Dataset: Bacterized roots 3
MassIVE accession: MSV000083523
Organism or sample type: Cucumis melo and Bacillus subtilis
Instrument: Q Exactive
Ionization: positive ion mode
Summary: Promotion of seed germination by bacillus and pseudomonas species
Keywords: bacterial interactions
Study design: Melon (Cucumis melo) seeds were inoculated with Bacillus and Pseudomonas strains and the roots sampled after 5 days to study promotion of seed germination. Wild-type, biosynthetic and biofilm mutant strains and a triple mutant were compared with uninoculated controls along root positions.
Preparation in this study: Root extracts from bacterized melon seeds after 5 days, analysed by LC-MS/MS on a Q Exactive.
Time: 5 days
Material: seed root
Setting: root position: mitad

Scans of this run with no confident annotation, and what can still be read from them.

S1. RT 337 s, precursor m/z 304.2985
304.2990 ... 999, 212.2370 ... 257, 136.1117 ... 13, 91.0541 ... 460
C21H38N+; most likely C21H38N as [M]+. No structure assigned. Class: Benzene and substituted derivatives. Estimated probability 0.87.
Structure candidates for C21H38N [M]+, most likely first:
Benzododecinium, CCCCCCCCCCCC[N+](C)(C)Cc1ccccc1 30%
benzyl-dodecan-2-yl-dimethylazanium, CCCCCCCCCCC(C)[N+](C)(C)Cc1ccccc1 5%
none of these 65%
Peaks:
m/z 91.0541 C7H7+
m/z 212.2370 C14H30N+ (loss of C7H8)
m/z 304.2990 precursor

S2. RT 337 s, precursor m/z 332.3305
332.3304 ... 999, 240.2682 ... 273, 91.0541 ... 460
Tentatively Benzyl-dimethyl-tetradecylammonium, CCCCCCCCCCCCCC[N+](C)(C)Cc1ccccc1 or a related isomer (C23H42N, [M]+). Estimated probability 0.63.
Structure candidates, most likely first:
Benzyl-dimethyl-tetradecylammonium, CCCCCCCCCCCCCC[N+](C)(C)Cc1ccccc1 as [M]+ 63%
N-benzyl-14-methylpentadecan-1-amine, CC(C)CCCCCCCCCCCCCNCc1ccccc1 as [M+H]+ 3%
Piptamine(antibiotic), CCCCCCCCCCCCCCCN(C)Cc1ccccc1 as [M+H]+ 3%
none of these 31%
Peaks:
m/z 91.0541 C7H7+
m/z 240.2682 C16H34N+ (loss of C7H8)
m/z 332.3304 precursor

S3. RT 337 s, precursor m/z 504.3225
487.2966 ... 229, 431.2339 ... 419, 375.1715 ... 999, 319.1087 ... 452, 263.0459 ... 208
Tentatively CC(C)(C)c1cc2c(c(C(C)(C)C)c1)OP(=O)(O)Oc1c(cc(C(C)(C)C)cc1C(C)(C)C)C2 (C29H43O4P, [M+NH4]+). Estimated probability 0.63.
Structure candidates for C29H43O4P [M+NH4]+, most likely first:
CC(C)(C)c1cc2c(c(C(C)(C)C)c1)OP(=O)(O)Oc1c(cc(C(C)(C)C)cc1C(C)(C)C)C2 63%
none of these 37%
Peaks:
m/z 263.0459 C13H12O4P+
m/z 319.1087 C17H20O4P+
m/z 375.1715 C21H28O4P+
m/z 431.2339 C25H36O4P+ (loss of C4H11N)
m/z 487.2966 C29H44O4P+ (loss of NH3)

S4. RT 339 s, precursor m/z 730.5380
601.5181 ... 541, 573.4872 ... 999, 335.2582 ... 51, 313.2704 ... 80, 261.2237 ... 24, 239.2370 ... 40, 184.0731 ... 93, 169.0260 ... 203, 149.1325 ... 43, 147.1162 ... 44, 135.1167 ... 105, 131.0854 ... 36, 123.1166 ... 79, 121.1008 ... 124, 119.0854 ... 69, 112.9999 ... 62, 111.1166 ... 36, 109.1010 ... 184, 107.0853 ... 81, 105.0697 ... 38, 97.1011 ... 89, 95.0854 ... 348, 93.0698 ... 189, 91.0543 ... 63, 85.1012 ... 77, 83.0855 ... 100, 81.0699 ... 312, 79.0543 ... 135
Ion formula probably C40H77NO8P+. Estimated probability 0.55.
Peaks:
m/z 79.0543 C6H7+
m/z 81.0699 C6H9+
m/z 83.0855 C6H11+
m/z 85.1012 C6H13+
m/z 91.0543 C7H7+
m/z 93.0698 C7H9+
m/z 95.0854 C7H11+
m/z 97.1011 C7H13+
m/z 107.0853 C8H11+
m/z 109.1010 C8H13+
m/z 112.9999 CH6O4P+
m/z 119.0854 C9H11+
m/z 121.1008 C9H13+
m/z 123.1166 C9H15+
m/z 135.1167 C10H15+
m/z 147.1162 C11H15+
m/z 149.1325 C11H17+
m/z 169.0260 C4H10O5P+
m/z 184.0731 C5H15NO4P+
m/z 335.2582 C21H35O3+
m/z 573.4872 C37H65O4+
m/z 601.5181 C39H69O4+

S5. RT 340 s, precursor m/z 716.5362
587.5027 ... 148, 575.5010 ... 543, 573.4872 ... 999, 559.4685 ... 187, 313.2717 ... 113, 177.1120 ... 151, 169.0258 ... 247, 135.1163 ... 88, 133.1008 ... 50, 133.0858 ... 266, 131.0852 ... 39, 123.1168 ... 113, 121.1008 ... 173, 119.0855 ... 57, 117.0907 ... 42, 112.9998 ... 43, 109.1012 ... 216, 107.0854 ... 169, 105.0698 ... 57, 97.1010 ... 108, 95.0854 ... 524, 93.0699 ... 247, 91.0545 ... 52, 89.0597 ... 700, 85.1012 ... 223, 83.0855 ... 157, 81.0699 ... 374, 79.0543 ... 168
Small ions: 135.1163 C10H15+, 133.1008 C10H13+, 133.0858 C6H13O3+, 123.1168 C9H15+, 121.1008 C9H13+, 119.0855 C9H11+, 109.1012 C8H13+, 107.0854 C8H11+, 105.0698 C8H9+, 97.1010 C7H13+, 95.0854 C7H11+, 93.0699 C7H9+, 91.0545 C7H7+, 89.0597 C4H9O2+, 85.1012 C6H13+, 83.0855 C6H11+, 81.0699 C6H9+, 79.0543 C6H7+. Often a marker: 133.0858 (polyethylene glycol unit), 89.0597 (polyethylene glycol unit); isomers are possible.

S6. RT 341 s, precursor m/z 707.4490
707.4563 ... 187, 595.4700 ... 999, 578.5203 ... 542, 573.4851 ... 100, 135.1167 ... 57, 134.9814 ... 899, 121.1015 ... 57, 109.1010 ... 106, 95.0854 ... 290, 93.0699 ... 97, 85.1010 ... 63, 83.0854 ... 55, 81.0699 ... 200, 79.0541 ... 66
Small ions: 135.1167 C10H15+, 121.1015 C9H13+, 109.1010 C8H13+, 95.0854 C7H11+, 93.0699 C7H9+, 85.1010 C6H13+, 83.0854 C6H11+, 81.0699 C6H9+, 79.0541 C6H7+.

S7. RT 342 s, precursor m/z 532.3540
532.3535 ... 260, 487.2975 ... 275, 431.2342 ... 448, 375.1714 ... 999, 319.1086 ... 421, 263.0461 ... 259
Neutral losses: C2H7N to 487.2975. Formula candidates: C31H51NO4P+ 0.74. If right, neutral C31H50NO4P, [M+H]+. Assuming C31H51NO4P+: main product ions: 487.2975 C29H44O4P+, 431.2342 C25H36O4P+, 375.1714 C21H28O4P+, 319.1086 C17H20O4P+, 263.0461 C13H12O4P+.

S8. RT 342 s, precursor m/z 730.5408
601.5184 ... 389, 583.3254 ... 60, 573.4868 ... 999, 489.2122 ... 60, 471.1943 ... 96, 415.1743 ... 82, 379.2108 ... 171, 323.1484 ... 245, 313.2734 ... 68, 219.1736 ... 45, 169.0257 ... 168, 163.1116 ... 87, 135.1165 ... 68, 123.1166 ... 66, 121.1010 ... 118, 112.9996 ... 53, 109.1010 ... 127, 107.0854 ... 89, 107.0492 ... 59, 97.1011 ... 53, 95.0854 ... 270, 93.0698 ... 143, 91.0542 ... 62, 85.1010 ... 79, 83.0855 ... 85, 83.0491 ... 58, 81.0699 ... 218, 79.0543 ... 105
C40H77NO8P+; most likely C40H73O8P as [M+NH4]+. No structure assigned. Estimated probability 0.93.
Structure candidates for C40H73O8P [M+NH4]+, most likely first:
CCC=CCC=CCC=CCCCCCCCCCC(=O)OC(COC(=O)CCCCCCCCCCCCCCC)COP(=O)(O)OC 10%
CCC=CCC=CCC=CCCCCCCCC(=O)OC(COC(=O)CCCCCCCCCCCCCCC)COP(=O)(O)OCCC (in silico) 5%
CCC=CCC=CCC=CCCCCCCCC(=O)OC(COC(=O)CCCCCCCCCCCCCCCCC)COP(=O)(O)OC 4%
none of these 81%
Peaks:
m/z 79.0543 C6H7+
m/z 81.0699 C6H9+
m/z 83.0491 C5H7O+
m/z 83.0855 C6H11+
m/z 85.1010 C6H13+
m/z 91.0542 C7H7+
m/z 93.0698 C7H9+
m/z 95.0854 C7H11+
m/z 97.1011 C7H13+
m/z 107.0492 C7H7O+
m/z 107.0854 C8H11+
m/z 109.1010 C8H13+
m/z 112.9996 CH6O4P+
m/z 121.1010 C9H13+
m/z 123.1166 C9H15+
m/z 135.1165 C10H15+
m/z 163.1116 C11H15O+
m/z 169.0257 C4H10O5P+
m/z 219.1736 C15H23O+
m/z 313.2734 C19H37O3+
m/z 573.4868 C37H65O4+
m/z 601.5184 C39H69O4+

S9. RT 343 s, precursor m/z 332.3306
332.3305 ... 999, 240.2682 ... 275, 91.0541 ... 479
Tentatively Benzyl-dimethyl-tetradecylammonium, CCCCCCCCCCCCCC[N+](C)(C)Cc1ccccc1 or a related isomer (C23H42N, [M]+). Class: Benzene and substituted derivatives. Estimated probability 0.63.
Structure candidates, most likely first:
Benzyl-dimethyl-tetradecylammonium, CCCCCCCCCCCCCC[N+](C)(C)Cc1ccccc1 as [M]+ 63%
N-benzylhexadecan-1-amine, CCCCCCCCCCCCCCCCNCc1ccccc1 as [M+H]+ 4%
Piptamine(antibiotic), CCCCCCCCCCCCCCCN(C)Cc1ccccc1 as [M+H]+ 3%
none of these 30%
Peaks:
m/z 91.0541 C7H7+
m/z 240.2682 C16H34N+ (loss of C7H8)
m/z 332.3305 precursor

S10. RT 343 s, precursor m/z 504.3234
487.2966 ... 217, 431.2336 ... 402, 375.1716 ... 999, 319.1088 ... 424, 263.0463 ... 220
Tentatively CC(C)(C)c1cc2c(c(C(C)(C)C)c1)OP(=O)(O)Oc1c(cc(C(C)(C)C)cc1C(C)(C)C)C2 (C29H43O4P, [M+NH4]+). Estimated probability 0.63.
Structure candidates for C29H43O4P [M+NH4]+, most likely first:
CC(C)(C)c1cc2c(c(C(C)(C)C)c1)OP(=O)(O)Oc1c(cc(C(C)(C)C)cc1C(C)(C)C)C2 63%
none of these 37%
Peaks:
m/z 263.0463 C13H12O4P+
m/z 319.1088 C17H20O4P+
m/z 375.1716 C21H28O4P+
m/z 431.2336 C25H36O4P+ (loss of C4H11N)
m/z 487.2966 C29H44O4P+ (loss of NH3)

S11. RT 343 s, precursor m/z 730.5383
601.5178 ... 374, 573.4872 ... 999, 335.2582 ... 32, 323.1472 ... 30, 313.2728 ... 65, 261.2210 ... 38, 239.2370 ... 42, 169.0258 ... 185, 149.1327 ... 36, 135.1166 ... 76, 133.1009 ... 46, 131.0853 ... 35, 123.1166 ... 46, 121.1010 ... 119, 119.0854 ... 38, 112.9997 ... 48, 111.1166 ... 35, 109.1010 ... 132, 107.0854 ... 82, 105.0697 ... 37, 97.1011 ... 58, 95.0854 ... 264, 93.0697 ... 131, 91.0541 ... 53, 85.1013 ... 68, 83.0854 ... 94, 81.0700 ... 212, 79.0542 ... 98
C40H77NO8P+; most likely C40H73O8P as [M+NH4]+. No structure assigned. Class: Glycerophospholipids. Estimated probability 0.95.
Structure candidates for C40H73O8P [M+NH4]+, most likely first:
CCC=CCC=CCC=CCCCCCCCCCC(=O)OC(COC(=O)CCCCCCCCCCCCCCC)COP(=O)(O)OC 10%
CCC=CCC=CCC=CCCCCCCCC(=O)OC(COC(=O)CCCCCCCCCCCCCCC)COP(=O)(O)OCCC (in silico) 5%
CCC=CCC=CCC=CCCCCCCCC(=O)OC(COC(=O)CCCCCCCCCCCCCCCCC)COP(=O)(O)OC 4%
none of these 81%
Peaks:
m/z 79.0542 C6H7+
m/z 81.0700 C6H9+
m/z 83.0854 C6H11+
m/z 85.1013 C6H13+
m/z 91.0541 C7H7+
m/z 93.0697 C7H9+
m/z 95.0854 C7H11+
m/z 97.1011 C7H13+
m/z 107.0854 C8H11+
m/z 109.1010 C8H13+
m/z 112.9997 CH6O4P+
m/z 121.1010 C9H13+
m/z 123.1166 C9H15+
m/z 133.1009 C10H13+
m/z 135.1166 C10H15+
m/z 169.0258 C4H10O5P+
m/z 239.2370 C16H31O+
m/z 313.2728 C19H37O3+
m/z 573.4872 C37H65O4+
m/z 601.5178 C39H69O4+

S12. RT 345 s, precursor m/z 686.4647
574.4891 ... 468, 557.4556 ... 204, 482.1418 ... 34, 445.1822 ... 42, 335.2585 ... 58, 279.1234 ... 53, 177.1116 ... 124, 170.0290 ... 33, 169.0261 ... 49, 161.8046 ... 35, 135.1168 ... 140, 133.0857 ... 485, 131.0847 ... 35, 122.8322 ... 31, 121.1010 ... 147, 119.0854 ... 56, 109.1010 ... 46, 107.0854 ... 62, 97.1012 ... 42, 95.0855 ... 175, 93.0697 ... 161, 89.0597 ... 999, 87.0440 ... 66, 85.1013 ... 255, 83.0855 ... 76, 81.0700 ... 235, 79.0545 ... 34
Small ions: 135.1168 C10H15+, 133.0857 C6H13O3+, 121.1010 C9H13+, 119.0854 C9H11+, 107.0854 C8H11+, 95.0855 C7H11+, 93.0697 C7H9+, 89.0597 C4H9O2+, 87.0440 C4H7O2+, 85.1013 C6H13+, 83.0855 C6H11+, 81.0700 C6H9+. Often a marker: 133.0857 (polyethylene glycol unit), 89.0597 (polyethylene glycol unit); isomers are possible.

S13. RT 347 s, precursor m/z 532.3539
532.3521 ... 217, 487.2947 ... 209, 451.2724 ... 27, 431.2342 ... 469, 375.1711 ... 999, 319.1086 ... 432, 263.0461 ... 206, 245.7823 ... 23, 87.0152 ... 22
Neutral losses: C2H7N to 487.2947. Formula candidates: C31H51NO4P+ 0.22.

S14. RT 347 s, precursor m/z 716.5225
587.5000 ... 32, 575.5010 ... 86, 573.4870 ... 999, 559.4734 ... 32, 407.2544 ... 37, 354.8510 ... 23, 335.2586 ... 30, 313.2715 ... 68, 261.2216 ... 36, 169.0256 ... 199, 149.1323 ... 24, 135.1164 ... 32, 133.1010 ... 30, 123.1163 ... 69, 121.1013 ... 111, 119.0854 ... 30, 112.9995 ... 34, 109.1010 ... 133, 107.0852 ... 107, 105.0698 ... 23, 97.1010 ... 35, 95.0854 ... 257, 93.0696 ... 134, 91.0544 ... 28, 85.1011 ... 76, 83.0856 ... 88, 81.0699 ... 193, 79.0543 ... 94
C39H75NO8P+; most likely C39H71O8P as [M+NH4]+. No structure assigned. Class: Glycerophospholipids. Estimated probability 0.97.
Structure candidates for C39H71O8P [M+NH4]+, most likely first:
CCC=CCC=CCC=CCCCCCCCC(=O)OC(COC(=O)CCCCCCCCCCCCCCC)COP(=O)(O)OCC 30%
CCC=CCC=CCC=CCCCCCCCCCC(=O)OC(COC(=O)CCCCCCCCCCCCC)COP(=O)(O)OCC 5%
CCC=CCC=CCC=CCCCCCCCC(=O)OCC(COP(=O)(O)OCC)OC(=O)CCCCCCCCCCCCCCC (in silico) 4%
none of these 61%
Peaks:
m/z 79.0543 C6H7+
m/z 81.0699 C6H9+
m/z 83.0856 C6H11+
m/z 85.1011 C6H13+
m/z 93.0696 C7H9+
m/z 95.0854 C7H11+
m/z 107.0852 C8H11+
m/z 109.1010 C8H13+
m/z 121.1013 C9H13+
m/z 123.1163 C9H15+
m/z 169.0256 C4H10O5P+
m/z 573.4870 C37H65O4+
m/z 575.5010 C37H67O4+

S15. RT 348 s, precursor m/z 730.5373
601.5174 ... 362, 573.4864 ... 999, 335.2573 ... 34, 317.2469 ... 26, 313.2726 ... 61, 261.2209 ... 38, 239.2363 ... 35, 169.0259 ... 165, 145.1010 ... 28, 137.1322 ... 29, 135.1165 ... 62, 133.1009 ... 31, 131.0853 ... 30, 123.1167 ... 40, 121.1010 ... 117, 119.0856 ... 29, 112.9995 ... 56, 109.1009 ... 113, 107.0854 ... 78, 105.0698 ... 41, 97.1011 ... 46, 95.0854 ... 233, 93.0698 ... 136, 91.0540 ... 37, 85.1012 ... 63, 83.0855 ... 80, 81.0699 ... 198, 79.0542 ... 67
C40H77NO8P+; most likely C40H73O8P as [M+NH4]+. No structure assigned. Class: Glycerophospholipids. Estimated probability 0.95.
Structure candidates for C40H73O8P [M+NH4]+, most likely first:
CCC=CCC=CCC=CCCCCCCCCCC(=O)OC(COC(=O)CCCCCCCCCCCCCCC)COP(=O)(O)OC 10%
CCC=CCC=CCC=CCCCCCCCC(=O)OC(COC(=O)CCCCCCCCCCCCCCC)COP(=O)(O)OCCC (in silico) 5%
CCC=CCC=CCC=CCCCCCCCC(=O)OC(COC(=O)CCCCCCCCCCCCCCCCC)COP(=O)(O)OC 4%
none of these 81%
Peaks:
m/z 79.0542 C6H7+
m/z 81.0699 C6H9+
m/z 83.0855 C6H11+
m/z 85.1012 C6H13+
m/z 93.0698 C7H9+
m/z 95.0854 C7H11+
m/z 97.1011 C7H13+
m/z 105.0698 C8H9+
m/z 107.0854 C8H11+
m/z 109.1009 C8H13+
m/z 112.9995 CH6O4P+
m/z 121.1010 C9H13+
m/z 123.1167 C9H15+
m/z 135.1165 C10H15+
m/z 169.0259 C4H10O5P+
m/z 313.2726 C19H37O3+
m/z 573.4864 C37H65O4+
m/z 601.5174 C39H69O4+

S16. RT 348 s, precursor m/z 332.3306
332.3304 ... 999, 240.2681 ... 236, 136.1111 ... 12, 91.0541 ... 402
Tentatively Benzyl-dimethyl-tetradecylammonium, CCCCCCCCCCCCCC[N+](C)(C)Cc1ccccc1 or a related isomer (C23H42N, [M]+). Class: Benzene and substituted derivatives. Estimated probability 0.63.
Structure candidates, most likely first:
Benzyl-dimethyl-tetradecylammonium, CCCCCCCCCCCCCC[N+](C)(C)Cc1ccccc1 as [M]+ 63%
Piptamine(antibiotic), CCCCCCCCCCCCCCCN(C)Cc1ccccc1 as [M+H]+ 3%
none of these 34%
Peaks:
m/z 91.0541 C7H7+
m/z 240.2681 C16H34N+ (loss of C7H8)
m/z 332.3304 precursor

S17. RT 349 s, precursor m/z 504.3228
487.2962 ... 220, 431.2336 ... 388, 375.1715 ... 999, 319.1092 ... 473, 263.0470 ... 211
Tentatively CC(C)(C)c1cc2c(c(C(C)(C)C)c1)OP(=O)(O)Oc1c(cc(C(C)(C)C)cc1C(C)(C)C)C2 (C29H43O4P, [M+NH4]+). Estimated probability 0.63.
Structure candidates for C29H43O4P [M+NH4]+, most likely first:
CC(C)(C)c1cc2c(c(C(C)(C)C)c1)OP(=O)(O)Oc1c(cc(C(C)(C)C)cc1C(C)(C)C)C2 63%
none of these 37%
Peaks:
m/z 263.0470 C13H12O4P+
m/z 319.1092 C17H20O4P+
m/z 375.1715 C21H28O4P+
m/z 431.2336 C25H36O4P+ (loss of C4H11N)
m/z 487.2962 C29H44O4P+ (loss of NH3)

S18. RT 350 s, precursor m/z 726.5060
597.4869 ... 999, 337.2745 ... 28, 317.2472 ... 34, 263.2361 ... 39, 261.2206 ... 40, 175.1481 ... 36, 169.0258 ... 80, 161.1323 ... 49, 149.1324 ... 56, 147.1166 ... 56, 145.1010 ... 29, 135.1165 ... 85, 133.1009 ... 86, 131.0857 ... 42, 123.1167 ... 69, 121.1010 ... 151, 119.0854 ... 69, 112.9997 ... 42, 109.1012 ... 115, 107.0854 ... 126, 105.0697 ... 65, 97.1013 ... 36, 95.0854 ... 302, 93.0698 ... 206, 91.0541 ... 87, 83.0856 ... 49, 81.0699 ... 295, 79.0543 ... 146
Tentatively CCC=CCC=CCC=CCCCCCCCC(=O)OC(COC(=O)CCCCCCCC=CCC=CCCCCC)COP(=O)(O)OC or a related isomer (C40H69O8P, [M+NH4]+). Class: Glycerophospholipids. Estimated probability 0.66.
Structure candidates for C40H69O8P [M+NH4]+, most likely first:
CCC=CCC=CCC=CCCCCCCCC(=O)OC(COC(=O)CCCCCCCC=CCC=CCCCCC)COP(=O)(O)OC 66%
CCC=CCC=CCC=CCCCCCCCCCC(=O)OC(COC(=O)CCCCCCCC=CCC=CCCC)COP(=O)(O)OC 4%
none of these 30%
Peaks:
m/z 79.0543 C6H7+
m/z 81.0699 C6H9+
m/z 83.0856 C6H11+
m/z 91.0541 C7H7+
m/z 93.0698 C7H9+
m/z 95.0854 C7H11+
m/z 105.0697 C8H9+
m/z 107.0854 C8H11+
m/z 109.1012 C8H13+
m/z 112.9997 CH6O4P+
m/z 119.0854 C9H11+
m/z 121.1010 C9H13+
m/z 123.1167 C9H15+
m/z 131.0857 C10H11+
m/z 133.1009 C10H13+
m/z 135.1165 C10H15+
m/z 147.1166 C11H15+
m/z 149.1324 C11H17+
m/z 161.1323 C12H17+
m/z 169.0258 C4H10O5P+

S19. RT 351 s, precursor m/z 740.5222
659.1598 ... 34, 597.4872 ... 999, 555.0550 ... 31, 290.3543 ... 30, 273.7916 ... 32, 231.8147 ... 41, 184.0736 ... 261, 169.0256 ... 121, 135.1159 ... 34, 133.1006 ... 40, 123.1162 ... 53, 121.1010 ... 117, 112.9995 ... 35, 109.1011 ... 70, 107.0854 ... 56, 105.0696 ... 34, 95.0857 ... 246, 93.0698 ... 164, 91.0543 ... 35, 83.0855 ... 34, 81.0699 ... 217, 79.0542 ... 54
Ion formula probably C41H75NO8P+. Estimated probability 0.66.
Peaks:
m/z 79.0542 C6H7+
m/z 81.0699 C6H9+
m/z 93.0698 C7H9+
m/z 95.0857 C7H11+
m/z 107.0854 C8H11+
m/z 109.1011 C8H13+
m/z 121.1010 C9H13+
m/z 123.1162 C9H15+
m/z 133.1006 C10H13+
m/z 169.0256 C4H10O5P+
m/z 184.0736 C5H15NO4P+
